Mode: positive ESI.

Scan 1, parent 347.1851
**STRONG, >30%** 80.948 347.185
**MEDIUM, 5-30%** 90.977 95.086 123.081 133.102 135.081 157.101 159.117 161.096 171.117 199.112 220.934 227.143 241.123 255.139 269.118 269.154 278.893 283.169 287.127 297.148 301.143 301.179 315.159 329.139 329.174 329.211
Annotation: The ion is C20H27O5+. Observed at 14.5 min.
Structure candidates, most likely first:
gibberellin A4 methyl ester, C=C1CC23CC1CCC2C12CCC(O)C(C)(C(=O)O1)C2C3C(=O)OC as [M+H]+ (15%)
Amarolide, CC1CC(O)C(=O)C2(C)C1CC1OC(=O)CC3C(C)C(=O)C(O)C2C13C as [M+H-H2O]+ (5%)
gibberellin A20 methyl ester, C=C1CC23CC1(O)CCC2C12CCCC(C)(C(=O)O1)C2C3C(=O)OC as [M+H]+ (4%)
none of these (76%)
Peak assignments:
347.185 C20H27O5+ precursor
315.159 C19H23O4+ (CH4O lost)
301.143 C18H21O4+ (C2H6O lost)
287.127 C17H19O4+ (C3H8O lost)
269.154 C18H21O2+ (C2H6O3 lost)
269.118 C17H17O3+ (C3H10O2 lost)
255.139 C17H19O2+ (C3H8O3 lost)
241.123 C16H17O2+
227.143 C16H19O+
199.112 C14H15O+
171.117 C13H15+
161.096 C11H13O+
159.117 C12H15+
157.101 C12H13+
135.081 C9H11O+
133.102 C10H13+
123.081 C8H11O+
95.086 C7H11+

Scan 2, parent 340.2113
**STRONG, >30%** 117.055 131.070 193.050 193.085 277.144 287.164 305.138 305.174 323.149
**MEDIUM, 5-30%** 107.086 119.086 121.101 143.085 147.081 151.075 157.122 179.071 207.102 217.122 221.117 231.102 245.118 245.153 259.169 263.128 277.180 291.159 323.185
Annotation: Likely formula C18H26O5 ([M+NH4]+, ion C18H30NO5+). Observed at 13.3 min.
Peak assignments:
291.159 C17H23O4+ (CH7NO lost)
287.164 C18H23O3+ (2 H2O + NH3 lost)
277.180 C17H25O3+ (CH5NO2 lost)
277.144 C16H21O4+ (C2H9NO lost)
263.128 C15H19O4+ (C3H11NO lost)
259.169 C17H23O2+ (CH7NO3 lost)
245.118 C15H17O3+ (C3H13NO2 lost)
221.117 C13H17O3+
207.102 C12H15O3+
193.085 C11H13O3+
179.071 C10H11O3+
157.122 C9H17O2+
151.075 C9H11O2+
147.081 C10H11O+
143.085 C11H11+
131.070 C6H11O3+
121.101 C9H13+
119.086 C9H11+
117.055 C5H9O3+
107.086 C8H11+

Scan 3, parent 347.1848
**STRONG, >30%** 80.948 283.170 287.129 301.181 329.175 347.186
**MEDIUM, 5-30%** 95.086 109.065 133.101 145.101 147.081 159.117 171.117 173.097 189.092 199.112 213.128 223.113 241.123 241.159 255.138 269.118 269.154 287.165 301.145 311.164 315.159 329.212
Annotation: The ion is C20H27O5+. Observed at 13.9 min.
Peak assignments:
347.186 C20H27O5+ precursor
329.175 C20H25O4+ (H2O lost)
315.159 C19H23O4+ (CH4O lost)
311.164 C20H23O3+ (2 H2O lost)
301.181 C19H25O3+ (CH2O2 lost)
301.145 C18H21O4+ (C2H6O lost)
287.165 C18H23O3+ (C2H4O2 lost)
287.129 C17H19O4+ (C3H8O lost)
283.170 C19H23O2+ (CH2O2 + H2O lost)
269.154 C18H21O2+ (C2H6O3 lost)
269.118 C17H17O3+ (C3H10O2 lost)
255.138 C17H19O2+ (C3H8O3 lost)
241.159 C17H21O+
241.123 C16H17O2+
213.128 C15H17O+
199.112 C14H15O+
189.092 C12H13O2+
173.097 C12H13O+
171.117 C13H15+
159.117 C12H15+
147.081 C10H11O+
145.101 C11H13+
133.101 C10H13+
109.065 C7H9O+
95.086 C7H11+

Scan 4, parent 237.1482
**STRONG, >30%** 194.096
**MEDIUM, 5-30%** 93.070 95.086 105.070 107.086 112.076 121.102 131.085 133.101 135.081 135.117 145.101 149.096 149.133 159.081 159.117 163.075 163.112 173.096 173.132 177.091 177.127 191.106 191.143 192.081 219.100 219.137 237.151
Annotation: Likely formula C14H20O3 ([M+H]+, ion C14H21O3+). Observed at 13.6 min.

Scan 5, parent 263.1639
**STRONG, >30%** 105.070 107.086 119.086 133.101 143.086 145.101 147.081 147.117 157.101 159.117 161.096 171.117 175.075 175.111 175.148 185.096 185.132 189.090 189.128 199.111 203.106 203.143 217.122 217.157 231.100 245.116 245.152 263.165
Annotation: The ion is C16H23O3+. Observed at 14.3 min.
Peak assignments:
263.165 C16H23O3+ precursor
217.122 C14H17O2+ (C2H6O lost)
203.143 C14H19O+ (C2H4O2 lost)
203.106 C13H15O2+ (C3H8O lost)
199.111 C14H15O+ (C2H8O2 lost)
189.128 C13H17O+ (C3H6O2 lost)
189.090 C12H13O2+ (C4H10O lost)
185.132 C14H17+ (C2H6O3 lost)
185.096 C13H13O+ (C3H10O2 lost)
175.148 C13H19+ (C3H4O3 lost)
175.111 C12H15O+ (C4H8O2 lost)
175.075 C11H11O2+ (C5H12O lost)
171.117 C13H15+ (C3H8O3 lost)
161.096 C11H13O+
159.117 C12H15+
157.101 C12H13+
147.117 C11H15+
147.081 C10H11O+
145.101 C11H13+
143.086 C11H11+
133.101 C10H13+
119.086 C9H11+
107.086 C8H11+
105.070 C8H9+

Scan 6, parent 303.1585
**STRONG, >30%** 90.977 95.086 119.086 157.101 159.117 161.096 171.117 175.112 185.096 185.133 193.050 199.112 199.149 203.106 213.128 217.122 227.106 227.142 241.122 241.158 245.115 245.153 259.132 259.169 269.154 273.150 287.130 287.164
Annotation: Tentative composition C18H23O4+. This scan alone may not settle the call. Observed at 13.8 min.
Peak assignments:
273.150 C17H21O3+ (CH2O lost)
259.169 C17H23O2+ (CO2 lost)
245.153 C16H21O2+ (C2H2O2 lost)
241.158 C17H21O+ (CH2O3 lost)
241.122 C16H17O2+ (C2H6O2 lost)
227.106 C15H15O2+ (C3H8O2 lost)
217.122 C14H17O2+ (C4H6O2 lost)
213.128 C15H17O+ (C3H6O3 lost)
199.149 C15H19+
199.112 C14H15O+
193.050 C10H9O4+
185.133 C14H17+
185.096 C13H13O+
175.112 C12H15O+
171.117 C13H15+
161.096 C11H13O+
159.117 C12H15+
157.101 C12H13+
119.086 C9H11+
95.086 C7H11+

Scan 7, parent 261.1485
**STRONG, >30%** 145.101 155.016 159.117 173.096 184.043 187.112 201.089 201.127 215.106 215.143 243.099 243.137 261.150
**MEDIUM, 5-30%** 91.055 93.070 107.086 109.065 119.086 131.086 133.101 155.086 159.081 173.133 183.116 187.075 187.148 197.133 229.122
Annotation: The ion is C16H21O3+. Observed at 14.3 min.
Peak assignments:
261.150 C16H21O3+ precursor
229.122 C15H17O2+ (CH4O lost)
215.143 C15H19O+ (CH2O2 lost)
215.106 C14H15O2+ (C2H6O lost)
201.127 C14H17O+ (C2H4O2 lost)
197.133 C15H17+ (CH2O2 + H2O lost)
187.148 C14H19+ (C2H2O3 lost)
187.112 C13H15O+ (C3H6O2 lost)
187.075 C12H11O2+ (C4H10O lost)
173.133 C13H17+ (C3H4O3 lost)
173.096 C12H13O+ (C4H8O2 lost)
159.117 C12H15+
159.081 C11H11O+
155.086 C12H11+
145.101 C11H13+
133.101 C10H13+
131.086 C10H11+
119.086 C9H11+
109.065 C7H9O+
107.086 C8H11+
93.070 C7H9+
91.055 C7H7+

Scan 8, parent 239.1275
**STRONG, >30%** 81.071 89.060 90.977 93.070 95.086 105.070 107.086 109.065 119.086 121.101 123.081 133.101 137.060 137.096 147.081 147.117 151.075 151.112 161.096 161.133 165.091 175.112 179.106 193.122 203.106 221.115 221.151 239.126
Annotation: Likely formula C13H18O4 ([M+H]+, ion C13H19O4+). Observed at 14.4 min.
Peak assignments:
239.126 C13H19O4+ precursor
203.106 C13H15O2+ (2 H2O lost)
193.122 C12H17O2+ (CH2O2 lost)
179.106 C11H15O2+ (C2H4O2 lost)
175.112 C12H15O+ (CH2O2 + H2O lost)
165.091 C10H13O2+ (C3H6O2 lost)
161.133 C12H17+ (CH2O4 lost)
161.096 C11H13O+ (C2H6O3 lost)
151.112 C10H15O+ (C3H4O3 lost)
151.075 C9H11O2+ (C4H8O2 lost)
147.117 C11H15+ (C2H4O4 lost)
147.081 C10H11O+ (C3H8O3 lost)
137.096 C9H13O+
137.060 C8H9O2+
133.101 C10H13+
123.081 C8H11O+
121.101 C9H13+
119.086 C9H11+
109.065 C7H9O+
107.086 C8H11+
105.070 C8H9+
95.086 C7H11+
93.070 C7H9+
89.060 C4H9O2+
81.071 C6H9+

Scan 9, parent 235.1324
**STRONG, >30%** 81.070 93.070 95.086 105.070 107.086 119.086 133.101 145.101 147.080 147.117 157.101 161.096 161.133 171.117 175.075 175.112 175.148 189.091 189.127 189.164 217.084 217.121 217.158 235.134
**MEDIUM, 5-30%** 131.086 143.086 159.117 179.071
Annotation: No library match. No confident formula. Neutral losses: CH2O2 to 189.127, C2H6O to 189.091, C2H4O2 to 175.112, C2H2O3 to 161.133. Small ions: 171.117 C13H15+, 161.133 C12H17+, 161.096 C11H13O+, 159.117 C12H15+, 157.101 C12H13+, 147.117 C11H15+, 147.080 C10H11O+, 145.101 C11H13+, 143.086 C11H11+, 133.101 C10H13+, 131.086 C10H11+, 119.086 C9H11+, 107.086 C8H11+, 105.070 C8H9+, 95.086 C7H11+, 93.070 C7H9+, 81.070 C6H9+. Observed at 13.6 min.

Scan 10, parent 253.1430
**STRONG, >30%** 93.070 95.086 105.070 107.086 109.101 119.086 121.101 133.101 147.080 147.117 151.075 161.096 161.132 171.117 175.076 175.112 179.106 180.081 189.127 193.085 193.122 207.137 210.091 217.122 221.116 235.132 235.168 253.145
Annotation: Likely formula C14H20O4 ([M+H]+, ion C14H21O4+). Observed at 13.6 min.
Peak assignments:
253.145 C14H21O4+ precursor
217.122 C14H17O2+ (2 H2O lost)
207.137 C13H19O2+ (CH2O2 lost)
193.122 C12H17O2+ (C2H4O2 lost)
189.127 C13H17O+ (CH2O2 + H2O lost)
179.106 C11H15O2+ (C3H6O2 lost)
175.112 C12H15O+ (C2H6O3 lost)
175.076 C11H11O2+ (C3H10O2 lost)
171.117 C13H15+ (CH6O4 lost)
161.132 C12H17+ (C2H4O4 lost)
161.096 C11H13O+ (C3H8O3 lost)
151.075 C9H11O2+
147.117 C11H15+
147.080 C10H11O+
133.101 C10H13+
121.101 C9H13+
119.086 C9H11+
109.101 C8H13+
107.086 C8H11+
105.070 C8H9+
95.086 C7H11+
93.070 C7H9+

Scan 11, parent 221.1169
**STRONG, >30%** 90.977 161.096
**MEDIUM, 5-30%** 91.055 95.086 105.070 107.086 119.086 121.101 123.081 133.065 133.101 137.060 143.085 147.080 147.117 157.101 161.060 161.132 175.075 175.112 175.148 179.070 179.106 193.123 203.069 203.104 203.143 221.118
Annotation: The ion is C13H17O3+. Observed at 13.6 min.
Peak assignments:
221.118 C13H17O3+ precursor
193.123 C12H17O2+ (CO lost)
179.106 C11H15O2+ (C2H2O lost)
179.070 C10H11O3+ (C3H6 lost)
175.112 C12H15O+ (CH2O2 lost)
175.075 C11H11O2+ (C2H6O lost)
161.096 C11H13O+ (C2H4O2 lost)
161.060 C10H9O2+ (C3H8O lost)
157.101 C12H13+ (CH2O2 + H2O lost)
147.117 C11H15+ (C2H2O3 lost)
147.080 C10H11O+ (C3H6O2 lost)
143.085 C11H11+ (C2H6O3 lost)
137.060 C8H9O2+ (C5H8O lost)
133.101 C10H13+ (C3H4O3 lost)
133.065 C9H9O+ (C4H8O2 lost)
123.081 C8H11O+ (C5H6O2 lost)
121.101 C9H13+
119.086 C9H11+
107.086 C8H11+
105.070 C8H9+
95.086 C7H11+
91.055 C7H7+

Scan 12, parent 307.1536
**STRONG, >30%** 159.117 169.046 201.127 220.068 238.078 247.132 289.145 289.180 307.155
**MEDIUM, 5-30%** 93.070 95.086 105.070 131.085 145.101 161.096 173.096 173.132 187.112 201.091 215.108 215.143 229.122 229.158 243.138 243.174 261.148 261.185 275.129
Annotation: The ion is C17H23O5+. Observed at 13.5 min.
Peak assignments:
307.155 C17H23O5+ precursor
289.145 C17H21O4+ (H2O lost)
261.148 C16H21O3+ (CH2O2 lost)
247.132 C15H19O3+ (C2H4O2 lost)
243.138 C16H19O2+ (CH2O2 + H2O lost)
229.122 C15H17O2+ (C2H6O3 lost)
215.143 C15H19O+ (C2H4O4 lost)
201.127 C14H17O+
201.091 C13H13O2+
187.112 C13H15O+
173.132 C13H17+
173.096 C12H13O+
161.096 C11H13O+
159.117 C12H15+
145.101 C11H13+
131.085 C10H11+
105.070 C8H9+
95.086 C7H11+
93.070 C7H9+

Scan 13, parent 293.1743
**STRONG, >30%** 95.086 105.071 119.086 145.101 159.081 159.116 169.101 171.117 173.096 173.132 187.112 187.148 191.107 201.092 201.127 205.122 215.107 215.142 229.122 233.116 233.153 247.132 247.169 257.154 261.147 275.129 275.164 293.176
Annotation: The ion is C17H25O4+. Observed at 13.8 min.
Peak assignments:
293.176 C17H25O4+ precursor
275.164 C17H23O3+ (H2O lost)
257.154 C17H21O2+ (2 H2O lost)
247.169 C16H23O2+ (CH2O2 lost)
229.122 C15H17O2+ (C2H8O2 lost)
215.107 C14H15O2+ (C3H10O2 lost)
205.122 C13H17O2+ (C4H8O2 lost)
201.127 C14H17O+ (C3H8O3 lost)
191.107 C12H15O2+
187.148 C14H19+
187.112 C13H15O+
173.132 C13H17+
173.096 C12H13O+
171.117 C13H15+
159.116 C12H15+
159.081 C11H11O+
145.101 C11H13+
119.086 C9H11+
105.071 C8H9+
95.086 C7H11+

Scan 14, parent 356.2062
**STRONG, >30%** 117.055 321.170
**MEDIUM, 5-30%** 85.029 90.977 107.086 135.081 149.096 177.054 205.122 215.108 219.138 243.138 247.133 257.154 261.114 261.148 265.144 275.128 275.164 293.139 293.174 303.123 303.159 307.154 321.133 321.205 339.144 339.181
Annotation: Likely formula C18H26O6 ([M+NH4]+, ion C18H30NO6+). Observed at 14.0 min.
Peak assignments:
339.181 C18H27O6+ (NH3 lost)
321.170 C18H25O5+ (H2O + NH3 lost)
307.154 C17H23O5+ (CH7NO lost)
303.159 C18H23O4+ (2 H2O + NH3 lost)
293.174 C17H25O4+ (CH5NO2 lost)
293.139 C16H21O5+ (C2H9NO lost)
275.164 C17H23O3+ (CH7NO3 lost)
275.128 C16H19O4+ (C2H11NO2 lost)
265.144 C15H21O4+ (C3H9NO2 lost)
261.148 C16H21O3+ (C2H9NO3 lost)
257.154 C17H21O2+ (CH9NO4 lost)
247.133 C15H19O3+
243.138 C16H19O2+
219.138 C14H19O2+
205.122 C13H17O2+
177.054 C10H9O3+
149.096 C10H13O+
135.081 C9H11O+
117.055 C5H9O3+
107.086 C8H11+
85.029 C4H5O2+

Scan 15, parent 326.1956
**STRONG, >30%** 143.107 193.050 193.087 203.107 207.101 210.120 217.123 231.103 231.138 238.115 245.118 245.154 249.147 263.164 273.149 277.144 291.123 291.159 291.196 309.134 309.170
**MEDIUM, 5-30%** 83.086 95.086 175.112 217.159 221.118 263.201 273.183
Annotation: Likely formula C17H24O5 ([M+NH4]+, ion C17H28NO5+). Observed at 13.7 min.
Peak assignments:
309.170 C17H25O5+ (NH3 lost)
291.159 C17H23O4+ (H2O + NH3 lost)
277.144 C16H21O4+ (CH7NO lost)
273.149 C17H21O3+ (2 H2O + NH3 lost)
263.164 C16H23O3+ (CH5NO2 lost)
245.154 C16H21O2+ (CH7NO3 lost)
245.118 C15H17O3+ (C2H11NO2 lost)
231.138 C15H19O2+ (C2H9NO3 lost)
221.118 C13H17O3+
217.159 C15H21O+
217.123 C14H17O2+
207.101 C12H15O3+
193.087 C11H13O3+
175.112 C12H15O+
143.107 C8H15O2+
95.086 C7H11+
83.086 C6H11+

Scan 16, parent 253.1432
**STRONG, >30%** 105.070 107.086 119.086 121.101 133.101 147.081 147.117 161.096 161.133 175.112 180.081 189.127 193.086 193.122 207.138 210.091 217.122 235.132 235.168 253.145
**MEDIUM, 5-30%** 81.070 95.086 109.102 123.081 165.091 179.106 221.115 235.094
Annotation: Likely formula C14H20O4 ([M+H]+, ion C14H21O4+). Observed at 14.3 min.
Peak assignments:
253.145 C14H21O4+ precursor
217.122 C14H17O2+ (2 H2O lost)
207.138 C13H19O2+ (CH2O2 lost)
193.122 C12H17O2+ (C2H4O2 lost)
193.086 C11H13O3+ (C3H8O lost)
189.127 C13H17O+ (CH2O2 + H2O lost)
179.106 C11H15O2+ (C3H6O2 lost)
175.112 C12H15O+ (C2H6O3 lost)
165.091 C10H13O2+ (C4H8O2 lost)
161.133 C12H17+ (C2H4O4 lost)
161.096 C11H13O+ (C3H8O3 lost)
147.117 C11H15+
147.081 C10H11O+
133.101 C10H13+
123.081 C8H11O+
121.101 C9H13+
119.086 C9H11+
109.102 C8H13+
107.086 C8H11+
105.070 C8H9+
95.086 C7H11+
81.070 C6H9+

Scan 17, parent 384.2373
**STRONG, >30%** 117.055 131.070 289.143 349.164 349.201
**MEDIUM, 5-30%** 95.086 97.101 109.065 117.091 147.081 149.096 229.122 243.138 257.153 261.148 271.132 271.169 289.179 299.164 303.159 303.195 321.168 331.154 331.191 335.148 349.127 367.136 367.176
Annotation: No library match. No confident formula. Neutral losses: H2O + NH3 to 349.201. Small ions: 149.096 C10H13O+, 131.070 C6H11O3+, 117.091 C6H13O2+, 117.055 C5H9O3+, 109.065 C7H9O+, 97.101 C7H13+, 95.086 C7H11+. Observed at 13.6 min.

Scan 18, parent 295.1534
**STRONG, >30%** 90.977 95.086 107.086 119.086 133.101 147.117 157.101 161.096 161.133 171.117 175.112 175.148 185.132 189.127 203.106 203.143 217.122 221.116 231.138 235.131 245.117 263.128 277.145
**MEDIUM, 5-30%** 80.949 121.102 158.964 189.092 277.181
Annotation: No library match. No confident formula. Neutral losses: H2O to 277.145, CH4O to 263.128, CH2O2 + H2O to 231.138, C6H10O5 to 133.101. Small ions: 171.117 C13H15+, 161.133 C12H17+, 157.101 C12H13+, 147.117 C11H15+, 133.101 C10H13+, 121.102 C9H13+, 119.086 C9H11+, 107.086 C8H11+, 95.086 C7H11+. Observed at 13.4 min.

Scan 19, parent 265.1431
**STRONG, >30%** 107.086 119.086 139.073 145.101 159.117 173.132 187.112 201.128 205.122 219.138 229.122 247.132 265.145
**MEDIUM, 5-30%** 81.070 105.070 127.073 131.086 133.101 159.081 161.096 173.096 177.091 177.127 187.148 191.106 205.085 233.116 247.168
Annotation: The ion is C15H21O4+. Observed at 14.2 min.
Peak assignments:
265.145 C15H21O4+ precursor
229.122 C15H17O2+ (2 H2O lost)
219.138 C14H19O2+ (CH2O2 lost)
205.122 C13H17O2+ (C2H4O2 lost)
201.128 C14H17O+ (CH2O2 + H2O lost)
191.106 C12H15O2+ (C3H6O2 lost)
187.148 C14H19+ (CH2O4 lost)
187.112 C13H15O+ (C2H6O3 lost)
177.127 C12H17O+ (C3H4O3 lost)
177.091 C11H13O2+ (C4H8O2 lost)
173.132 C13H17+ (C2H4O4 lost)
173.096 C12H13O+ (C3H8O3 lost)
161.096 C11H13O+
159.117 C12H15+
159.081 C11H11O+
145.101 C11H13+
133.101 C10H13+
131.086 C10H11+
119.086 C9H11+
107.086 C8H11+
105.070 C8H9+
81.070 C6H9+

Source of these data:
Source given for the study: environmental samples
Instrument: Q Exactive
Preparation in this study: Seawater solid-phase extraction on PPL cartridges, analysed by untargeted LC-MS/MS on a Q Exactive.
Extract: PPL solid-phase extraction
Material: coastal sea water DOM
Data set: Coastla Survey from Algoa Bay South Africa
